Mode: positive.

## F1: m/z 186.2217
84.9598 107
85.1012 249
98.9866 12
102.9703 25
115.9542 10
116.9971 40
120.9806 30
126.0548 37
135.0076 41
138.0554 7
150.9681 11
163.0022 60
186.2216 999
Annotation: Composition C12H28N+; not identified further. Retention 535 s.

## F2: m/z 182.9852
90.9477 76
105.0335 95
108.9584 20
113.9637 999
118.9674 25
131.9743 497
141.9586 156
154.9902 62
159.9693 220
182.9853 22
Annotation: Likely inorganic or metal-containing ion. Retention 573 s.

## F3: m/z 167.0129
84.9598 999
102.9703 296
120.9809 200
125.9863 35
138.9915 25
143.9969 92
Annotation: Likely inorganic or metal-containing ion. Retention 497 s.

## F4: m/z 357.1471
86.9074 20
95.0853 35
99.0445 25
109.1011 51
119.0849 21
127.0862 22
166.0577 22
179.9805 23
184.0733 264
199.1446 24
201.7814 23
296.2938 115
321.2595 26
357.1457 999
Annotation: Small ions: 109.1011 C8H13+, 99.0445 C5H7O2+, 95.0853 C7H11+. No confident formula. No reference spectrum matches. Retention 626 s.

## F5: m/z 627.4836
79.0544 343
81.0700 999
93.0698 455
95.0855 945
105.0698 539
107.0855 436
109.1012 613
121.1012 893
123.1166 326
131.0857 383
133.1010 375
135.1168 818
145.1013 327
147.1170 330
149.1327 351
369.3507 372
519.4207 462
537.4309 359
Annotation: Ion C36H67O8+, likely [M+H]+ of C36H66O8; structure open. Retention 514 s.
Annotated peaks: 79.0544 C6H7+; 81.0700 C6H9+; 93.0698 C7H9+; 95.0855 C7H11+; 105.0698 C8H9+; 107.0855 C8H11+; 109.1012 C8H13+; 121.1012 C9H13+; 123.1166 C9H15+; 131.0857 C10H11+; 133.1010 C10H13+; 135.1168 C10H15+; 145.1013 C11H13+; 147.1170 C11H15+; 149.1327 C11H17+; 537.4309 C36H57O3+ loss of H10O5

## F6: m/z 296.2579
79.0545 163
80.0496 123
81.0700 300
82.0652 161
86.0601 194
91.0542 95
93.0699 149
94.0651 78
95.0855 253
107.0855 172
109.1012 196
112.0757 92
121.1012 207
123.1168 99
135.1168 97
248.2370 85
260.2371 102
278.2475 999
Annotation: A weak lead: SPB 18:3;O2, C18H33NO2, [M+H]+. Retention 568 s.
Annotated peaks: 79.0545 C6H7+; 80.0496 C5H6N+; 81.0700 C6H9+; 82.0652 C5H8N+; 86.0601 C4H8NO+; 91.0542 C7H7+; 93.0699 C7H9+; 94.0651 C6H8N+; 95.0855 C7H11+; 107.0855 C8H11+; 109.1012 C8H13+; 112.0757 C6H10NO+; 121.1012 C9H13+; 123.1168 C9H15+; 135.1168 C10H15+; 248.2370 C17H30N+ loss of CH4O2; 260.2371 C18H30N+ loss of 2 H2O; 278.2475 C18H32NO+ loss of H2O

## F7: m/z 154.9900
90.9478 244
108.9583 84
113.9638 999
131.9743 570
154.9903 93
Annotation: Likely inorganic or metal-containing ion. Retention 615 s.

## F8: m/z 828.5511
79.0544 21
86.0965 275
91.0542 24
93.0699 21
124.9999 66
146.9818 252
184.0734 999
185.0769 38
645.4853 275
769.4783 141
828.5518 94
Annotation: Tentative composition C46H80NNaO8P+. Likely class: Glycerophospholipids. Retention 643 s.
Annotated peaks: 86.0965 C5H12N+; 146.9818 C2H5NaO4P+; 769.4783 C43H71NaO8P+ loss of C3H9N; 828.5518 C46H80NNaO8P+ (precursor)

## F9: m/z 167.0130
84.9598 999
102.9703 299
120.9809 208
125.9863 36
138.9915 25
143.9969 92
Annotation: Likely inorganic or metal-containing ion. Retention 519 s.

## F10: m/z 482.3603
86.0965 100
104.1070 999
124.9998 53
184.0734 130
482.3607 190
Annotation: Probably LPC O-16:0, C24H52NO6P, as [M+H]+. Retention 622 s.
Annotated peaks: 86.0965 C5H12N+; 104.1070 C5H14NO+; 124.9998 C2H6O4P+; 184.0734 C5H15NO4P+; 482.3607 C24H53NO6P+ (precursor)

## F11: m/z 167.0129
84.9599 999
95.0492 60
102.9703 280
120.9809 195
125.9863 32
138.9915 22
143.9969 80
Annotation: Likely inorganic or metal-containing ion. Retention 584 s.

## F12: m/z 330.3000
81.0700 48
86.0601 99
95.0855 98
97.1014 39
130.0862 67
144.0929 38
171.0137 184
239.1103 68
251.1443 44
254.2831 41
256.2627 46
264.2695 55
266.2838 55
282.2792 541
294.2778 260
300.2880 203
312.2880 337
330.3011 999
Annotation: Ion C19H40NO3+, likely [M+H]+ of C19H39NO3; structure open. Retention 604 s.

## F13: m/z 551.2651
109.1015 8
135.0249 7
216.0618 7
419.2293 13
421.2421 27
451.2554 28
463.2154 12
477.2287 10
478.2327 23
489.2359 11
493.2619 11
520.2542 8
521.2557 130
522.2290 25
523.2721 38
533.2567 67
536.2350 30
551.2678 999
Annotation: Mass differences fit CH2O to 521.2557. Small ions: 109.1015 C8H13+. No confident formula. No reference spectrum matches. Retention 632 s.

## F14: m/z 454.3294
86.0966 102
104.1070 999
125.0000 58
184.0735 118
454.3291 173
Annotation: Probably LPC O-14:0, C22H48NO6P, as [M+H]+. Retention 588 s.
Annotated peaks: 86.0966 C5H12N+; 104.1070 C5H14NO+; 125.0000 C2H6O4P+; 184.0735 C5H15NO4P+; 454.3291 C22H49NO6P+ (precursor)

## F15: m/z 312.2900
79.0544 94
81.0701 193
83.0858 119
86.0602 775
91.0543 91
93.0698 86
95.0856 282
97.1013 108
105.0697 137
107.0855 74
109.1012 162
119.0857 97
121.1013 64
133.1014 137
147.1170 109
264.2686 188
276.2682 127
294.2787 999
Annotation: A weak lead: SPB 19:2;O2, C19H37NO2, [M+H]+. Retention 591 s.
Annotated peaks: 79.0544 C6H7+; 81.0701 C6H9+; 83.0858 C6H11+; 86.0602 C4H8NO+; 91.0543 C7H7+; 93.0698 C7H9+; 95.0856 C7H11+; 97.1013 C7H13+; 105.0697 C8H9+; 107.0855 C8H11+; 109.1012 C8H13+; 119.0857 C9H11+; 121.1013 C9H13+; 133.1014 C10H13+; 147.1170 C11H15+; 264.2686 C18H34N+ loss of CH4O2; 276.2682 C19H34N+ loss of 2 H2O; 294.2787 C19H36NO+ loss of H2O

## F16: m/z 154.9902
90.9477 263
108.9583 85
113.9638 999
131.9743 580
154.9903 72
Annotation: Likely inorganic or metal-containing ion. Retention 582 s.

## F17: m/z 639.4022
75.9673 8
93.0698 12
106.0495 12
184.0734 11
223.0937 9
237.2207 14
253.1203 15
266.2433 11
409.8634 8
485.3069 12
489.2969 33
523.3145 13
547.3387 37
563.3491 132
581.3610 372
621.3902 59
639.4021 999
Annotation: Ion C40H56NaO5+, likely [M+Na]+ of C40H56O5; structure open. Likely class: Prenol lipids. This ion alone may not settle the call. Retention 631 s.
Annotated peaks: 253.1203 C15H18NaO2+; 489.2969 C30H42NaO4+; 547.3387 C33H48NaO5+ loss of C7H8; 563.3491 C37H48NaO3+ loss of C3H8O2; 621.3902 C40H54NaO4+ loss of H2O; 639.4021 C40H56NaO5+ (precursor)

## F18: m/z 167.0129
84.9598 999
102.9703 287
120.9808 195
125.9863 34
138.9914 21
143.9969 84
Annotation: Likely inorganic or metal-containing ion. Retention 556 s.

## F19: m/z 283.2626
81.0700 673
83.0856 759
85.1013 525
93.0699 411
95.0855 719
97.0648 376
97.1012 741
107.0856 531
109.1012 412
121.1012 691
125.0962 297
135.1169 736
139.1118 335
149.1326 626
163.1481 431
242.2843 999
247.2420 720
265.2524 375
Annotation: Ion C18H35O2+, likely [M+H]+ of C18H34O2; structure open. Retention 638 s.
Annotated peaks: 81.0700 C6H9+; 83.0856 C6H11+; 85.1013 C6H13+; 93.0699 C7H9+; 95.0855 C7H11+; 97.0648 C6H9O+; 97.1012 C7H13+; 107.0856 C8H11+; 109.1012 C8H13+; 121.1012 C9H13+; 125.0962 C8H13O+; 135.1169 C10H15+; 139.1118 C9H15O+; 149.1326 C11H17+; 247.2420 C18H31+ loss of 2 H2O; 265.2524 C18H33O+ loss of H2O

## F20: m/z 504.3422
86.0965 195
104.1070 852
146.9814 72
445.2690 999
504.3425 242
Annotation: A weak lead: LPC O-16:0, C24H52NO6P, [M+Na]+. Retention 622 s.
Annotated peaks: 86.0965 C5H12N+; 104.1070 C5H14NO+; 146.9814 C2H5NaO4P+; 445.2690 C21H43NaO6P+ loss of C3H9N; 504.3425 C24H52NNaO6P+ (precursor)

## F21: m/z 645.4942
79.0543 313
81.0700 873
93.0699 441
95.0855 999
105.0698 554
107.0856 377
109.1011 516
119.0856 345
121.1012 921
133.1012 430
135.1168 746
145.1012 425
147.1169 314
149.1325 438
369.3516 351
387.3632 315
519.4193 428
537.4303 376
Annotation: Tentative composition C36H69O9+. This ion alone may not settle the call. Retention 514 s.
Annotated peaks: 79.0543 C6H7+; 81.0700 C6H9+; 93.0699 C7H9+; 95.0855 C7H11+; 105.0698 C8H9+; 107.0856 C8H11+; 109.1011 C8H13+; 119.0856 C9H11+; 121.1012 C9H13+; 133.1012 C10H13+; 135.1168 C10H15+; 145.1012 C11H13+; 147.1169 C11H15+; 149.1325 C11H17+

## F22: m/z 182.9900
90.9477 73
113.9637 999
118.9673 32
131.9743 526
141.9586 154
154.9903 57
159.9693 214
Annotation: Likely inorganic or metal-containing ion. Retention 578 s.

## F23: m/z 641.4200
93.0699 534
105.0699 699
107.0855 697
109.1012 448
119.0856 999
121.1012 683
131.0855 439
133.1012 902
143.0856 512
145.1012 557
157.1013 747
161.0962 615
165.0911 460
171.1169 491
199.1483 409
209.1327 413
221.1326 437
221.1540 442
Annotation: Ion C42H57O5+, likely [M+H]+ of C42H56O5; structure open. Retention 641 s.
Annotated peaks: 93.0699 C7H9+; 105.0699 C8H9+; 107.0855 C8H11+; 109.1012 C8H13+; 119.0856 C9H11+; 121.1012 C9H13+; 131.0855 C10H11+; 133.1012 C10H13+; 143.0856 C11H11+; 145.1012 C11H13+; 157.1013 C12H13+; 161.0962 C11H13O+; 165.0911 C10H13O2+; 171.1169 C13H15+; 199.1483 C15H19+; 209.1327 C16H17+; 221.1326 C17H17+; 221.1540 C14H21O2+

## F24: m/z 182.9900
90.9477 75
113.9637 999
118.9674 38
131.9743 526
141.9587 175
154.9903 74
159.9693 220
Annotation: Likely inorganic or metal-containing ion. Retention 612 s.

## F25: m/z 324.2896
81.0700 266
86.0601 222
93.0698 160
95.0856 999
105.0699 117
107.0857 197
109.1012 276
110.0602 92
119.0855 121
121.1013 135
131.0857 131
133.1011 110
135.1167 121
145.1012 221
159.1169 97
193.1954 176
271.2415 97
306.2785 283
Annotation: A weak lead: SPB 20:3;O2, C20H37NO2, [M+H]+. Retention 590 s.
Annotated peaks: 81.0700 C6H9+; 86.0601 C4H8NO+; 93.0698 C7H9+; 95.0856 C7H11+; 105.0699 C8H9+; 107.0857 C8H11+; 109.1012 C8H13+; 110.0602 C6H8NO+; 119.0855 C9H11+; 121.1013 C9H13+; 131.0857 C10H11+; 133.1011 C10H13+; 135.1167 C10H15+; 145.1012 C11H13+; 159.1169 C12H15+; 193.1954 C14H25+; 271.2415 C20H31+ loss of 2 H2O + NH3; 306.2785 C20H36NO+ loss of H2O

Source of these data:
Source given for the study: environmental samples
Mass spectrometer: Q Exactive
Run details: material: seawater dissolved organic matter; method: C18 reverse phase, positive ESI, Q Exactive; extract: PPL solid-phase extraction, methanol elution
Title: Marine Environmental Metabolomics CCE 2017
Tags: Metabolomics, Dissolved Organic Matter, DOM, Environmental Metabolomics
